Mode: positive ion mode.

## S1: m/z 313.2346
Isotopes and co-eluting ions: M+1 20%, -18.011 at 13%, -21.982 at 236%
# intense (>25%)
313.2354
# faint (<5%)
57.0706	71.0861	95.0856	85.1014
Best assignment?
[M+Na]+ of C16H34O4; a weak lead is 2-[2-(2-decoxyethoxy)ethoxy]ethanol, CCCCCCCCCCOCCOCCOCCO or something close to it. Likely class: Organooxygen compounds. This ion alone may not settle the call. It comes off at 816 s. Energy setting: 30.
Assigned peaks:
  57.0706: C4H9+
  71.0861: C5H11+
  85.1014: C6H13+
  95.0856: C7H11+
  313.2354: C16H34NaO4+ (precursor)

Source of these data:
Acquired on: Thermo Scientific Q Exactive Plus
Repository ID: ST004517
